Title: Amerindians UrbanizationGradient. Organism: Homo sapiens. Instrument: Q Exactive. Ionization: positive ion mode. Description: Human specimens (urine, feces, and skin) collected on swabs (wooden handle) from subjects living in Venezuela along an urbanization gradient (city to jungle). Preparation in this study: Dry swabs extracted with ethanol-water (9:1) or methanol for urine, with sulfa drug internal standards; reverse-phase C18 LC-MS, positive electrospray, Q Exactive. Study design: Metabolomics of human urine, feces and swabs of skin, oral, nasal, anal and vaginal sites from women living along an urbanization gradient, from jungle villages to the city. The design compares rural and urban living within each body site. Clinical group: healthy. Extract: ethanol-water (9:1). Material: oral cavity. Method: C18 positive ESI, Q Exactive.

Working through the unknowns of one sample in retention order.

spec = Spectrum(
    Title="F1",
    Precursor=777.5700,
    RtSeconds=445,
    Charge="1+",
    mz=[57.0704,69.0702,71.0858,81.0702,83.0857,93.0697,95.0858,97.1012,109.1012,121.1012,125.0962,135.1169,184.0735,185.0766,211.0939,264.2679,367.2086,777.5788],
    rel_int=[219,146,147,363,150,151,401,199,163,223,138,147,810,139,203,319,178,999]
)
Low-mass fragments fit 135.1169 C10H15+, 109.1012 C8H13+, 97.1012 C7H13+, 95.0858 C7H11+, 93.0697 C7H9+, 83.0857 C6H11+, 81.0702 C6H9+, 71.0858 C5H11+, 69.0702 C5H9+, 57.0704 C4H9+.

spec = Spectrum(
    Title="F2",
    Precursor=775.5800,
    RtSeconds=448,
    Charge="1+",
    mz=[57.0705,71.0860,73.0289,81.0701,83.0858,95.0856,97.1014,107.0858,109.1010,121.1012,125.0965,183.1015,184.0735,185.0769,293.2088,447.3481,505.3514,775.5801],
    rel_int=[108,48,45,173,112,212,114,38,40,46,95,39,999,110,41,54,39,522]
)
Low-mass fragments fit 97.1014 C7H13+, 95.0856 C7H11+, 83.0858 C6H11+, 81.0701 C6H9+, 57.0705 C4H9+.

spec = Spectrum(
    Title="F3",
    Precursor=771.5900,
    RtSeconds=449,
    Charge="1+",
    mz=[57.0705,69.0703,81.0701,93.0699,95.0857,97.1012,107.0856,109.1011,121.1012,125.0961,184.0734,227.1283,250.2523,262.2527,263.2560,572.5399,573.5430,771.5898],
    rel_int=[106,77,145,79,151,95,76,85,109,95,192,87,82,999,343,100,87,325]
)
Low-mass fragments fit 109.1011 C8H13+, 107.0856 C8H11+, 97.1012 C7H13+, 95.0857 C7H11+, 93.0699 C7H9+, 81.0701 C6H9+, 69.0703 C5H9+, 57.0705 C4H9+.

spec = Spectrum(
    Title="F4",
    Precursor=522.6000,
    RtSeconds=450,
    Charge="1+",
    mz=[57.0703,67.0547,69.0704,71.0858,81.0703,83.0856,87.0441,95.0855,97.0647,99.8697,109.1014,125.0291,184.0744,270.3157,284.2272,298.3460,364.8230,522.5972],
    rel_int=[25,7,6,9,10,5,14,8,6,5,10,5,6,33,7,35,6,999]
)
Ion formula probably C36H76N+. Class: Organonitrogen compounds.
Fragment ions: 57.0703: C4H9+; 69.0704: C5H9+; 71.0858: C5H11+; 83.0856: C6H11+; 270.3157: C18H40N+; 298.3460: C20H44N+; 522.5972: C36H76N+ (precursor)

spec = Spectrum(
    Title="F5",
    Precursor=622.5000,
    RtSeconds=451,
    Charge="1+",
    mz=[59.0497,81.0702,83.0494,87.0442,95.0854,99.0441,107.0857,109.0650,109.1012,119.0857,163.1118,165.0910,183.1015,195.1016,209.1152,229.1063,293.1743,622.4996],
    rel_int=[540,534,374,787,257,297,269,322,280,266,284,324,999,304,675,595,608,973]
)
Ranked ion formulas (unconfirmed): C32H68N3O8+ (100% of fragment height). Low-mass fragments fit 163.1118 C11H15O+, 119.0857 C9H11+, 109.1012 C8H13+, 109.0650 C7H9O+, 107.0857 C8H11+, 99.0441 C5H7O2+, 95.0854 C7H11+, 87.0442 C4H7O2+, 83.0494 C5H7O+, 81.0702 C6H9+, 59.0497 C3H7O+.

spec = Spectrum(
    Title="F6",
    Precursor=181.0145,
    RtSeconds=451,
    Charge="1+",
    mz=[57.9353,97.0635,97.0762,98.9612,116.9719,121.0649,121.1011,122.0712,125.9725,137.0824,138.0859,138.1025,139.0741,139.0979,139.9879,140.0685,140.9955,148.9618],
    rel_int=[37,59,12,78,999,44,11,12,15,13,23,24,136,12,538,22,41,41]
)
Likely inorganic or metal-containing ion.

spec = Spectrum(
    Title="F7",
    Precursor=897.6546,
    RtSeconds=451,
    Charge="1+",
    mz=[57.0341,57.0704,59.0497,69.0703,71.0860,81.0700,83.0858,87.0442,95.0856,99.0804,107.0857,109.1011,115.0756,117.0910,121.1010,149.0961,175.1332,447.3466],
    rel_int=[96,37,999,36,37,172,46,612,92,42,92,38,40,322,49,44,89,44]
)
Low-mass fragments fit 107.0857 C8H11+, 95.0856 C7H11+, 87.0442 C4H7O2+, 81.0700 C6H9+, 59.0497 C3H7O+, 57.0341 C3H5O+.

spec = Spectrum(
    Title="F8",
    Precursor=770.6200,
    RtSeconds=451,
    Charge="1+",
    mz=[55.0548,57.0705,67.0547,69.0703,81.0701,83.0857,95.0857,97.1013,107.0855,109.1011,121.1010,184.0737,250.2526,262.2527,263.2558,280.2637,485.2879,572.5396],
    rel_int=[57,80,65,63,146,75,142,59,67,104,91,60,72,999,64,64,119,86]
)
Low-mass fragments fit 109.1011 C8H13+, 107.0855 C8H11+, 97.1013 C7H13+, 95.0857 C7H11+, 83.0857 C6H11+, 81.0701 C6H9+, 69.0703 C5H9+, 67.0547 C5H7+, 57.0705 C4H9+, 55.0548 C4H7+.

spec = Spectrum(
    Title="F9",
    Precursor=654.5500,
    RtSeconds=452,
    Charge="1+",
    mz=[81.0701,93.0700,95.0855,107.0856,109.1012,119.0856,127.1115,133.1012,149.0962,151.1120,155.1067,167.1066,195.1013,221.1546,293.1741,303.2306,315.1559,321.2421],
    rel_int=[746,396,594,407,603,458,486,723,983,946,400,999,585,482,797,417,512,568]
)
Low-mass fragments fit 155.1067 C9H15O2+, 151.1120 C10H15O+, 149.0962 C10H13O+, 119.0856 C9H11+, 109.1012 C8H13+, 107.0856 C8H11+, 95.0855 C7H11+, 93.0700 C7H9+, 81.0701 C6H9+.

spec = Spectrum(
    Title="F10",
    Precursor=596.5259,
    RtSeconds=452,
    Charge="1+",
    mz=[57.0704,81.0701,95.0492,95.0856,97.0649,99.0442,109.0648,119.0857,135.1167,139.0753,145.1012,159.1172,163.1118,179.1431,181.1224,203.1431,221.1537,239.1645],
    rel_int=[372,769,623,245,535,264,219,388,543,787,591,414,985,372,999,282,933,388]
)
Ranked ion formulas (unconfirmed): C36H70NO5+ (100% of fragment height). Top candidate: [M+NH4]+ of C36H66O5. If C36H70NO5+: fragment formulas: 239.1645 C14H23O3+, 221.1537 C14H21O2+, 203.1431 C14H19O+, 181.1224 C11H17O2+, 179.1431 C12H19O+, 163.1118 C11H15O+, 159.1172 C12H15+, 145.1012 C11H13+, 139.0753 C8H11O2+, 135.1167 C10H15+, 119.0857 C9H11+, 109.0648 C7H9O+, 99.0442 C5H7O2+, 97.0649 C6H9O+, 95.0856 C7H11+, 95.0492 C6H7O+, 81.0701 C6H9+, 57.0704 C4H9+.

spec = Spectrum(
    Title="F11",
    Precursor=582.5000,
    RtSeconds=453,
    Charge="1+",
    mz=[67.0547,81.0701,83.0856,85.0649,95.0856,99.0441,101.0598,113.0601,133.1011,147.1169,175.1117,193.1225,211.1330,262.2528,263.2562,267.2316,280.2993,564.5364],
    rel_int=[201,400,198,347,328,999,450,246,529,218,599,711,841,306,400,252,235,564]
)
Low-mass fragments fit 147.1169 C11H15+, 113.0601 C6H9O2+, 101.0598 C5H9O2+, 99.0441 C5H7O2+, 95.0856 C7H11+, 85.0649 C5H9O+, 83.0856 C6H11+, 81.0701 C6H9+, 67.0547 C5H7+.

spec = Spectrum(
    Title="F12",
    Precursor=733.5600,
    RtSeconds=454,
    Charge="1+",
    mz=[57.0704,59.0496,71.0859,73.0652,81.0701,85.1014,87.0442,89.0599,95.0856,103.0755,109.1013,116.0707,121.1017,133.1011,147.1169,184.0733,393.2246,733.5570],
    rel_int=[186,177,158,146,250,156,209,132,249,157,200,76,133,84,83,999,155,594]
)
Low-mass fragments fit 147.1169 C11H15+, 116.0707 C5H10NO2+, 109.1013 C8H13+, 103.0755 C5H11O2+, 95.0856 C7H11+, 89.0599 C4H9O2+, 87.0442 C4H7O2+, 85.1014 C6H13+, 81.0701 C6H9+, 73.0652 C4H9O+, 71.0859 C5H11+, 59.0496 C3H7O+, 57.0704 C4H9+.

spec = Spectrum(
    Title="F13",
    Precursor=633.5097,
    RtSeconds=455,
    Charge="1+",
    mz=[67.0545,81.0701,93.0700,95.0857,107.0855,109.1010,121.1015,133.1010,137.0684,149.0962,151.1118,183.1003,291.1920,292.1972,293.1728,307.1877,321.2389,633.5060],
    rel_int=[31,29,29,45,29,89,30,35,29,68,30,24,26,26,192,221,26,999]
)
Ion formula probably C37H70NaO6+. This scan alone may not settle the call.
Fragment ions: 67.0545: C5H7+; 81.0701: C6H9+; 93.0700: C7H9+; 95.0857: C7H11+; 107.0855: C8H11+; 109.1010: C8H13+; 149.0962: C10H13O+; 151.1118: C10H15O+; 183.1003: C8H16NaO3+; 291.1920: C16H28NaO3+; 293.1728: C15H26NaO4+; 307.1877: C16H28NaO4+; 321.2389: C18H34NaO3+; 633.5060: C37H70NaO6+ (precursor)

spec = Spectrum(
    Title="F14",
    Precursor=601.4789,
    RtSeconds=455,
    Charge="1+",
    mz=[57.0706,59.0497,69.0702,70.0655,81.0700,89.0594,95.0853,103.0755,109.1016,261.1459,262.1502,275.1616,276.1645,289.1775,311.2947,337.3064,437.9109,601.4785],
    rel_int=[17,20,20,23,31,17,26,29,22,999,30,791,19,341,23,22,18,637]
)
Ranked ion formulas (unconfirmed): C33H65N2O7+ (80% of fragment height).

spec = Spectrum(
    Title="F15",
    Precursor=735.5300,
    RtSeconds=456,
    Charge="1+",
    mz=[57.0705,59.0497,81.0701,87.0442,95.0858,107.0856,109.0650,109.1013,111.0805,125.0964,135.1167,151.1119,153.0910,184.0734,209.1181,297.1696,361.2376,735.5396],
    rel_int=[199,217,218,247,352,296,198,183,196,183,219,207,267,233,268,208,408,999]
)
Ranked ion formulas (unconfirmed): C43H76O7P+ (100% of fragment height). Low-mass fragments fit 151.1119 C10H15O+, 135.1167 C10H15+, 111.0805 C7H11O+, 109.1013 C8H13+, 109.0650 C7H9O+, 107.0856 C8H11+, 95.0858 C7H11+, 87.0442 C4H7O2+, 81.0701 C6H9+, 59.0497 C3H7O+, 57.0705 C4H9+.

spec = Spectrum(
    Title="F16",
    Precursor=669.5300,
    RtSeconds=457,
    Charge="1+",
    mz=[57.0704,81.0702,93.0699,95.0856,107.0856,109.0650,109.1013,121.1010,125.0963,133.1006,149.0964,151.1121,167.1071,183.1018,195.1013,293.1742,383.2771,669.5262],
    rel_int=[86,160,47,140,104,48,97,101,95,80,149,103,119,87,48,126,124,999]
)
Ranked ion formulas (unconfirmed): C39H73O8+ (94% of fragment height). Top candidate: [M+H]+ of C39H72O8. If C39H73O8+: fragments: 293.1742 C17H25O4+, 195.1013 C11H15O3+, 183.1018 C10H15O3+, 167.1071 C10H15O2+, 151.1121 C10H15O+, 149.0964 C10H13O+, 109.1013 C8H13+, 109.0650 C7H9O+, 107.0856 C8H11+, 95.0856 C7H11+, 93.0699 C7H9+, 81.0702 C6H9+, 57.0704 C4H9+.

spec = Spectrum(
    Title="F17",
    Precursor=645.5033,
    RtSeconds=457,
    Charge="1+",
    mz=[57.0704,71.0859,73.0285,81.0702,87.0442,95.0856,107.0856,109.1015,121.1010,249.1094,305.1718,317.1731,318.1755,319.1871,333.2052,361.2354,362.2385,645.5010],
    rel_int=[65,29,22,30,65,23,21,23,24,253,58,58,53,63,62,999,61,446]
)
Low-mass fragments fit 87.0442 C4H7O2+, 57.0704 C4H9+.

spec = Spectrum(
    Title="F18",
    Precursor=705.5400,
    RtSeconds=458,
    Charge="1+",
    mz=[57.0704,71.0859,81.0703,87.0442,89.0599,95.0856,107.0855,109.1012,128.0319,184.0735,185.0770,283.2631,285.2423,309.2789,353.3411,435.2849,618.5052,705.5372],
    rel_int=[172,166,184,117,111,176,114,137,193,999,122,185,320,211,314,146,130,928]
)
Low-mass fragments fit 109.1012 C8H13+, 107.0855 C8H11+, 95.0856 C7H11+, 89.0599 C4H9O2+, 87.0442 C4H7O2+, 81.0703 C6H9+, 71.0859 C5H11+, 57.0704 C4H9+.

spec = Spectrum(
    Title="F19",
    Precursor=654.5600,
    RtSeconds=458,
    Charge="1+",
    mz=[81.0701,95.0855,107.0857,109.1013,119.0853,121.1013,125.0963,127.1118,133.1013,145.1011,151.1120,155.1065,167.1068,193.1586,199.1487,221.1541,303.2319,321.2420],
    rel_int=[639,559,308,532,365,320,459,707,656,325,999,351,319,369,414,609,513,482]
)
Low-mass fragments fit 151.1120 C10H15O+, 145.1011 C11H13+, 127.1118 C8H15O+, 119.0853 C9H11+, 109.1013 C8H13+, 107.0857 C8H11+, 95.0855 C7H11+, 81.0701 C6H9+.

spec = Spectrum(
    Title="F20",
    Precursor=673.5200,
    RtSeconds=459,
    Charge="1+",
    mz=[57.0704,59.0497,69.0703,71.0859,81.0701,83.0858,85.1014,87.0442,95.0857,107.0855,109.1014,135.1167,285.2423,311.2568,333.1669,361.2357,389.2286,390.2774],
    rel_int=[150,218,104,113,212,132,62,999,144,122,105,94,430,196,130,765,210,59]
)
Low-mass fragments fit 135.1167 C10H15+, 109.1014 C8H13+, 107.0855 C8H11+, 95.0857 C7H11+, 87.0442 C4H7O2+, 85.1014 C6H13+, 83.0858 C6H11+, 81.0701 C6H9+, 71.0859 C5H11+, 69.0703 C5H9+, 59.0497 C3H7O+, 57.0704 C4H9+.

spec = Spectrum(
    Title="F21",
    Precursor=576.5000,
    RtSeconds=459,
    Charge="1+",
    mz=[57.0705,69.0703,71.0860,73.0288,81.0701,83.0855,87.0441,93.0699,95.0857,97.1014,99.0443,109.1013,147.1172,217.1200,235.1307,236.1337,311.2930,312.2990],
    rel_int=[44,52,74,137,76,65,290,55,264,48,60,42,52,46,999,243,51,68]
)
Low-mass fragments fit 147.1172 C11H15+, 99.0443 C5H7O2+, 95.0857 C7H11+, 93.0699 C7H9+, 87.0441 C4H7O2+, 83.0855 C6H11+, 81.0701 C6H9+, 73.0288 C3H5O2+, 71.0860 C5H11+, 69.0703 C5H9+.

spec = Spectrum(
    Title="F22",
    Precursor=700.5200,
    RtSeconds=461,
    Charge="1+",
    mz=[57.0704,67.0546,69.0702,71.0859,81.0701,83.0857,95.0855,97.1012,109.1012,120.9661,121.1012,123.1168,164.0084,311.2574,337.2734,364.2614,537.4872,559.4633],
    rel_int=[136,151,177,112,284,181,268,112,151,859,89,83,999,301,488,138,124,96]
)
Low-mass fragments fit 123.1168 C9H15+, 109.1012 C8H13+, 97.1012 C7H13+, 95.0855 C7H11+, 83.0857 C6H11+, 81.0701 C6H9+, 71.0859 C5H11+, 69.0702 C5H9+, 67.0546 C5H7+, 57.0704 C4H9+.

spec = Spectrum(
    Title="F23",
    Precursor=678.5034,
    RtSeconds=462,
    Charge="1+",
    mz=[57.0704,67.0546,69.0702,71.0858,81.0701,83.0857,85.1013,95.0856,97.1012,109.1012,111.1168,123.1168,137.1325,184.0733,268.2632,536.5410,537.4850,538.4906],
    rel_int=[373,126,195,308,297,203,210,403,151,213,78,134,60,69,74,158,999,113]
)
Composition C36H73NO8P+; not identified further. Class: Glycerophospholipids.
Fragment ions: 57.0704: C4H9+; 67.0546: C5H7+; 69.0702: C5H9+; 71.0858: C5H11+; 81.0701: C6H9+; 83.0857: C6H11+; 85.1013: C6H13+; 95.0856: C7H11+; 97.1012: C7H13+; 109.1012: C8H13+; 111.1168: C8H15+; 123.1168: C9H15+; 137.1325: C10H17+; 184.0733: C5H15NO4P+; 268.2632: C17H34NO+; 536.5410: C35H70NO2+

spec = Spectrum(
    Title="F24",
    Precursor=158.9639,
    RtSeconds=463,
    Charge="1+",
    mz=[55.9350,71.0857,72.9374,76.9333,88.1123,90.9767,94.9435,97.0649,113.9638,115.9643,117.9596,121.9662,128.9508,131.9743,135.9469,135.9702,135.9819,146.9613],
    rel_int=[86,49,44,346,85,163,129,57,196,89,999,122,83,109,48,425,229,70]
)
Likely inorganic or metal-containing ion.

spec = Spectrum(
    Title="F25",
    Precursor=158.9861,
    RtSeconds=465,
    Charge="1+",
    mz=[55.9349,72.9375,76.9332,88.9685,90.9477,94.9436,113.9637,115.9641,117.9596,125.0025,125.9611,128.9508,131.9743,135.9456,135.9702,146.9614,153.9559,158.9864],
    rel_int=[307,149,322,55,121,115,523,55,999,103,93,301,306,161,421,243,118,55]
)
Likely inorganic or metal-containing ion.
